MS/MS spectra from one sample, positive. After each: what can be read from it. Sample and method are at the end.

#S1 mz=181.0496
> 50 %: [181.0497 [precursor]]
10–50 %: [105.0336 [C7H5O+ loss of C2H4O3],123.0805,171.0655]
≤ 10 %: [57.0340 [C3H5O+],65.0390 [C5H5+],67.0546 [C5H7+],82.0414,85.0285 [C4H5O2+ loss of C5H4O2],93.0700 [C7H9+ loss of C2O4],95.0495 [C6H7O+ loss of C3H2O3],97.0651 [C6H9O+ loss of C3O3],99.0441 [C5H7O2+ loss of C4H2O2],107.0855,109.0646 [C7H9O+ loss of C2O3],110.0364 [C6H6O2+•],111.0438 [C6H7O2+ loss of C3H2O2],121.0645,121.1013,123.0445 [C7H7O2+ loss of C2H2O2],125.0597 [C7H9O2+ loss of C2O2],135.0805,138.0312 [C7H6O3+•],142.0259 [C6H6O4+•],149.0601,153.0551 [C8H9O3+ loss of CO],163.0754,163.1122]
-> Composition C9H9O4+; not identified further. RT 3.3 min.

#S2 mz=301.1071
> 50 %: [301.1071 [precursor]]
10–50 %: [93.0700 [C7H9+],121.0650 [C8H9O+],139.0752 [C8H11O2+],181.0651 [C13H9O+],213.0917 [C14H13O2+ loss of C3H4O3],241.0862 [C15H13O3+ loss of C2H4O2]]
≤ 10 %: [85.0649 [C5H9O+],91.0545 [C7H7+],91.8907,95.0493 [C6H7O+],101.0599 [C5H9O2+],107.0493 [C7H7O+],109.0650 [C7H9O+],119.0492 [C8H7O+],123.0807 [C8H11O+],137.0596 [C8H9O2+],153.0703 [C12H9+],156.9747,157.1004 [C12H13+],167.0847,195.0808 [C14H11O+],209.0604 [C14H9O2+ loss of C3H8O3],211.0749 [C14H11O2+ loss of C3H6O3],223.0752 [C15H11O2+ loss of C2H6O3],226.0623 [C14H10O3+•],258.0892 [C15H14O4+•],269.0804 [C16H13O4+ loss of CH4O]]
-> [M+H]+ of C17H16O5; a weak lead is COc1cc(C=Cc2cc(C=O)c(O)c(OC)c2)ccc1O or something close to it. RT 3.4 min.
Candidates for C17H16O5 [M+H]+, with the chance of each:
- COc1cc(C=Cc2cc(C=O)c(O)c(OC)c2)ccc1O 0.18
- not listed 0.82

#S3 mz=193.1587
> 50 %: [105.0699 [C8H9+ loss of C5H12O],133.0648,135.0804 [C9H11O+ loss of C4H10],161.0598]
10–50 %: [81.0700 [C6H9+],93.0699 [C7H9+],107.0856 [C8H11+ loss of C5H10O],109.0647 [C7H9O+ loss of C6H12],109.1014 [C8H13+ loss of C5H8O],119.0855 [C9H11+ loss of C4H10O],121.1009 [C9H13+ loss of C4H8O],133.1010 [C10H13+ loss of C3H8O],135.1171 [C10H15+ loss of C3H6O],147.1169 [C11H15+ loss of C2H6O],151.1118 [C10H15O+ loss of C3H6],175.1119,175.1485 [C13H19+ loss of H2O],193.1584 [precursor]]
≤ 10 %: [71.0493 [C4H7O+],91.0544 [C7H7+],91.8915,95.0492 [C6H7O+ loss of C7H14],95.0856 [C7H11+ loss of C6H10O],115.0546,147.0801,149.0966 [C10H13O+ loss of C3H8],165.1273 [C11H17O+ loss of C2H4],175.0747]
-> Composition C13H21O+; not identified further. RT 3.4 min.

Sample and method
Species: Homo sapiens
Mass spectrometer: Q Exactive
Material: skin swab
Project: Pharm vs Control Skin study
